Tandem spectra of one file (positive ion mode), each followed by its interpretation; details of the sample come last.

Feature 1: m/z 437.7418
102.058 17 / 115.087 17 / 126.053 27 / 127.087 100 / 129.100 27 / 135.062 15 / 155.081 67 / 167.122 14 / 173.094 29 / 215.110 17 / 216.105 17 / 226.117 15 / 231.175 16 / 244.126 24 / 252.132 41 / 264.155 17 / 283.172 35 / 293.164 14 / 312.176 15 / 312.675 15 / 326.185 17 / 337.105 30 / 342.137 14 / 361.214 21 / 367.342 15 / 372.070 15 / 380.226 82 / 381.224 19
By mass alone: 127.087 C6H11N2O+, 115.087 C5H11N2O+. RT = 1.6 min

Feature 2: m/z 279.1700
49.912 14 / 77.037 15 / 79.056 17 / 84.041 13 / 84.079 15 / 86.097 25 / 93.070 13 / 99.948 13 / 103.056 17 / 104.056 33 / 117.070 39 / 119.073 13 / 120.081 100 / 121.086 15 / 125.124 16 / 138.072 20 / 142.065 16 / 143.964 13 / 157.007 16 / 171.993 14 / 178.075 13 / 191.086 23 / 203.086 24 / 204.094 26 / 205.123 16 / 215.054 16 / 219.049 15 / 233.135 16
Likely formula C15H22N2O3 ([M+H]+, ion C15H23N2O3+). Some main peaks are unassigned, so the spectrum may be mixed. RT = 3.3 min

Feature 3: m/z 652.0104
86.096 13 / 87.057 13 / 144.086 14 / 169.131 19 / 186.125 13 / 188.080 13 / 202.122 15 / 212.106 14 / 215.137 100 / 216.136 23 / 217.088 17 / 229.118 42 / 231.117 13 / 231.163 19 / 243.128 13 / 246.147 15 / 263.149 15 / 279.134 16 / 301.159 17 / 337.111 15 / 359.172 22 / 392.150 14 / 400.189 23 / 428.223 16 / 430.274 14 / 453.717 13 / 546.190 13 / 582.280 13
By mass alone: 86.096 C5H12N+. RT = 4.4 min

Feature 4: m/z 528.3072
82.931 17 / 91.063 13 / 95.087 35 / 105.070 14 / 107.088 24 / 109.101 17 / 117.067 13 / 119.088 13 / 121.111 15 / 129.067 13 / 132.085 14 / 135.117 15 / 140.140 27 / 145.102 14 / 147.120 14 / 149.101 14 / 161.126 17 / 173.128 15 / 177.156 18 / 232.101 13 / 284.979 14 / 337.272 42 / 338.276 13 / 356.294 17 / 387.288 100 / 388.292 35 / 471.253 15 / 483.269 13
Ion formula probably C27H47NO7P+. RT = 6.5 min

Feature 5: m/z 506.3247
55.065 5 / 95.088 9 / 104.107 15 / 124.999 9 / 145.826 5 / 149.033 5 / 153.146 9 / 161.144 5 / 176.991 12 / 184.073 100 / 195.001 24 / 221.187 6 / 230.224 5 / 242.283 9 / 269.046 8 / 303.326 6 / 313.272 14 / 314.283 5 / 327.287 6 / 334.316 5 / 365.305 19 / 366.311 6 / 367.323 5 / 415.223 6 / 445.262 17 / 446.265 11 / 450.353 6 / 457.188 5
Ion formula probably C25H49NO7P+. RT = 6.9 min.
Annotated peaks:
- m/z 446.265 C22H41NO6P+
- m/z 367.323 C23H43O3+
- m/z 365.305 C23H41O3+
- m/z 327.287 C20H39O3+
- m/z 314.283 C22H36N+
- m/z 313.272 C19H37O3+
- m/z 242.283 C16H36N+
- m/z 124.999 C2H6O4P+
- m/z 104.107 C5H14NO+

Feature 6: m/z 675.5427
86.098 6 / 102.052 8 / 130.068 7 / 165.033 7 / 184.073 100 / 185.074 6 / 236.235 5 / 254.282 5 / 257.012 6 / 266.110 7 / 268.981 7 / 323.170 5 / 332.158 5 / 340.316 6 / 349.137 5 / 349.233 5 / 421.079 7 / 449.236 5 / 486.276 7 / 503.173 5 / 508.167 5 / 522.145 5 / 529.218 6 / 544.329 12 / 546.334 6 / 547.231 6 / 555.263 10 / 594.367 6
Probably SM 32:1;O2, C37H75N2O6P, as [M+H]+. RT = 7.0 min

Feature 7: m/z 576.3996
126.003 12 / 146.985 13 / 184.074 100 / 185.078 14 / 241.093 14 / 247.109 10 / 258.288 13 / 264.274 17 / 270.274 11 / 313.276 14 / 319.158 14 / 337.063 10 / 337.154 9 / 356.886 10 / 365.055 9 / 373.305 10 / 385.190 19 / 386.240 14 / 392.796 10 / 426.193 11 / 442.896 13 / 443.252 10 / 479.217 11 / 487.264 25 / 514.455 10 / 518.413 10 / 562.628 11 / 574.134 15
Ion formula probably C30H59NO7P+. Some main peaks are unassigned, so the spectrum may be mixed. RT = 7.6 min

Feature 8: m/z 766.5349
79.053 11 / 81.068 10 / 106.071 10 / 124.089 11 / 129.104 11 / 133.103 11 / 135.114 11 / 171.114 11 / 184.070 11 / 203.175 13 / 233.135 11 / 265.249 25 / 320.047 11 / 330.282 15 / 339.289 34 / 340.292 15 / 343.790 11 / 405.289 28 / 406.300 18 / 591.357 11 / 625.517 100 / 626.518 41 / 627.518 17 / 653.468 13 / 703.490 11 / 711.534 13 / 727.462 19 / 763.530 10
Composition C43H77NO8P+; not identified further. RT = 8.6 min

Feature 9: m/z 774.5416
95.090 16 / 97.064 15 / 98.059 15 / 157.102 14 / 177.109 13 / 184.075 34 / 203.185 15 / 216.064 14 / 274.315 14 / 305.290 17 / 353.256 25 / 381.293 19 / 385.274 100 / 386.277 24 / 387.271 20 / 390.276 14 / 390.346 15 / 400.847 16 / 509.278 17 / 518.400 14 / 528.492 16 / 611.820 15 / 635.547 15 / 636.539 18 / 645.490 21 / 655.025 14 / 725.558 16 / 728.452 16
Likely formula C45H76NO7P ([M+H]+, ion C45H77NO7P+). RT = 9.1 min

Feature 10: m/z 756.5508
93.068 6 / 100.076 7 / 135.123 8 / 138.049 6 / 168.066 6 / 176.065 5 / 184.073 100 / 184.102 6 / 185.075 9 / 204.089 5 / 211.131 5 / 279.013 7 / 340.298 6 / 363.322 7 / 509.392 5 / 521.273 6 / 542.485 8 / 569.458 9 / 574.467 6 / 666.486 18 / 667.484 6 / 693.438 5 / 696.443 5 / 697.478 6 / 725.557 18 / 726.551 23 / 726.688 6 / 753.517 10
Likely formula C42H78NO8P ([M+H]+, ion C42H79NO8P+). RT = 9.2 min.
Annotated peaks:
- m/z 697.478 C39H70O8P+
- m/z 667.484 C42H68O4P+
- m/z 666.486 C38H69NO6P+
- m/z 168.066 C8H10NO3+
- m/z 100.076 C5H10NO+

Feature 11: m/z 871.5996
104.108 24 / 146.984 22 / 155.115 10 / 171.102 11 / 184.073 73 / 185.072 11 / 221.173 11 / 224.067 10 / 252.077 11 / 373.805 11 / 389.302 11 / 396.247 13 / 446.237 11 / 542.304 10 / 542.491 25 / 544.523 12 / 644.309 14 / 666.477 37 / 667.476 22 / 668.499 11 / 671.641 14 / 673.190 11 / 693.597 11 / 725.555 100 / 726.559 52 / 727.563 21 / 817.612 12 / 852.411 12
By mass alone: 171.102 C9H15O3+, 104.108 C5H14NO+. Possible markers: 104.108 (choline). RT = 9.3 min

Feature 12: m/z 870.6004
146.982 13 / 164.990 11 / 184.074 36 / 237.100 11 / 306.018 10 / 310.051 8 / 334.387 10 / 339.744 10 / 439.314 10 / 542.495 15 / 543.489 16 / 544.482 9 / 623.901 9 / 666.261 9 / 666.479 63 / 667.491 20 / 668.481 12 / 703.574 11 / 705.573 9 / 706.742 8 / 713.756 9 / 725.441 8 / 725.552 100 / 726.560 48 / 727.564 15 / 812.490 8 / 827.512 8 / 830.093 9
Ion formula probably C51H85NO8P+. RT = 9.3 min.
Annotated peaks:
- m/z 726.560 C45H77NO4P+
- m/z 666.479 C42H67O4P+•
- m/z 544.482 C32H67NO3P+
- m/z 542.495 C36H64NO2+
- m/z 237.100 C12H15NO4+•

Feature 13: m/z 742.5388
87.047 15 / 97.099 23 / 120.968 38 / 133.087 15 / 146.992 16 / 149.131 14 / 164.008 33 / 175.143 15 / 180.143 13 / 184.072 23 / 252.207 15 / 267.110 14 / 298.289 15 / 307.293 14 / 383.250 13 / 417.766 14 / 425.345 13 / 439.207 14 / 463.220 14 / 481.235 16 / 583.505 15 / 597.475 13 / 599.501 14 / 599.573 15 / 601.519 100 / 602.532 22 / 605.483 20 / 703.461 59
Composition C41H77NO8P+; not identified further. RT = 9.5 min

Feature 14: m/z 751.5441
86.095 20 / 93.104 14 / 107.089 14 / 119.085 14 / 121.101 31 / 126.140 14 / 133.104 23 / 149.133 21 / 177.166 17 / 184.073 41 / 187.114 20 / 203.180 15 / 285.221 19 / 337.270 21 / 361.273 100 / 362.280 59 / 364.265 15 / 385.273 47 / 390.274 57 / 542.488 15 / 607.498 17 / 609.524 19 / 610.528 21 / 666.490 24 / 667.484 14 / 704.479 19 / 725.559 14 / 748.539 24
Ion formula probably C43H77NO7P+. What was isolated is the M+1 isotope of that ion. RT = 9.5 min

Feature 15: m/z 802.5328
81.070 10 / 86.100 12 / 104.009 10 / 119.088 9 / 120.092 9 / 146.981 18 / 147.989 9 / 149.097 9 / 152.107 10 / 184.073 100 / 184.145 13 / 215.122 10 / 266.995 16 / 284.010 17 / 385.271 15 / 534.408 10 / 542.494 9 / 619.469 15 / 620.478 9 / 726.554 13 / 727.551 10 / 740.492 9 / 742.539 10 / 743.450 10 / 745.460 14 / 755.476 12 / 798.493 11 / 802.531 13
Ion formula probably C44H78NNaO8P+. Another ion of the same compound would help confirm this. RT = 9.6 min.
Annotated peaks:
- m/z 802.531 C44H78NNaO8P+ precursor
- m/z 745.460 C40H69NNaO8P+•
- m/z 266.995 C10H6NO6P+•
- m/z 152.107 C9H14NO+
- m/z 149.097 C10H13O+
- m/z 146.981 C2H5NaO4P+
- m/z 81.070 C6H9+

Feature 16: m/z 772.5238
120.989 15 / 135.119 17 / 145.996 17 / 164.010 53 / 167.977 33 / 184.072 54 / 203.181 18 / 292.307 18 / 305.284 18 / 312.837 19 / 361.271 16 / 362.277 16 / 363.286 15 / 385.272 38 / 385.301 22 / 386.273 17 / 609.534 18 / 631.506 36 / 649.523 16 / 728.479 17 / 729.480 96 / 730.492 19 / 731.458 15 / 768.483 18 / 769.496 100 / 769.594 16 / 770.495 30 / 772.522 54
Ion formula probably C43H76NNaO7P+. RT = 9.6 min.
Annotated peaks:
- m/z 772.522 C43H76NNaO7P+ precursor
- m/z 730.492 C41H72NaO7P+•
- m/z 729.480 C41H71NaO7P+
- m/z 728.479 C41H70NaO7P+•
- m/z 631.506 C41H68NaO3+
- m/z 609.534 C38H74O3P+
- m/z 363.286 C21H40NaO3+
- m/z 305.284 C21H37O+
- m/z 203.181 C15H23+
- m/z 120.989 C4H2NaO3+

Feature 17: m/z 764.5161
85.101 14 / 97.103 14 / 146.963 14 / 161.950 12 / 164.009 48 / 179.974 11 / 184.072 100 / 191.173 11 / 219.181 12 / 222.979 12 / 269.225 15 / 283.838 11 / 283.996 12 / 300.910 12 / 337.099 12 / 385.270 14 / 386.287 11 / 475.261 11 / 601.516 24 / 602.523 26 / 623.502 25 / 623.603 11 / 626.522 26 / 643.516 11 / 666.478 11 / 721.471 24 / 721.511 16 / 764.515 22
Neutral losses: HNCO to 721.511. By mass alone: 85.101 C6H13+. RT = 9.8 min

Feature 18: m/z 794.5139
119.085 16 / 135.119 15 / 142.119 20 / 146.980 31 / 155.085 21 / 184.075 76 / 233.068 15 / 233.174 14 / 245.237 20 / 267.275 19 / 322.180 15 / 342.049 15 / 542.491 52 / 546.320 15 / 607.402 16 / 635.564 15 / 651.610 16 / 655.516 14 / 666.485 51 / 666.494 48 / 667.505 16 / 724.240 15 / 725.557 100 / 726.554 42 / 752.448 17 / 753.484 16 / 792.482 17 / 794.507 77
By mass alone: 155.085 C12H11+, 119.085 C9H11+. RT = 9.8 min

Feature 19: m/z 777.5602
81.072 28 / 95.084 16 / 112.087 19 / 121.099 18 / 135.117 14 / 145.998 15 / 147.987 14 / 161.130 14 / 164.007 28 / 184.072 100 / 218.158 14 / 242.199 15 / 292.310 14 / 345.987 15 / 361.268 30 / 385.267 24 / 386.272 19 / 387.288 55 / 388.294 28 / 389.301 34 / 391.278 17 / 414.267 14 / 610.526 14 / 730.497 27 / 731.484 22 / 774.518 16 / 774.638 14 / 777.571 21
By mass alone: 135.117 C10H15+. RT = 9.9 min

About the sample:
Species: Homo sapiens
Acquired on: maXis
Study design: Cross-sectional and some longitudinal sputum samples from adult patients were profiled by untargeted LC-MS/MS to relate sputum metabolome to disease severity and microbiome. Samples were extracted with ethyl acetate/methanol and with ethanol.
Preparation in this study: Sputum thawed, extracted with ethyl acetate/methanol or ethanol, diluted in methanol with ampicillin standard; UPLC Kinetex C18 column, 0.1% formic acid water/acetonitrile gradient, Bruker maXis impact qTOF.
Method: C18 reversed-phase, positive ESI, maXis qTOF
Material: sputum
Title: Cross Sectional CF Sputum Samples
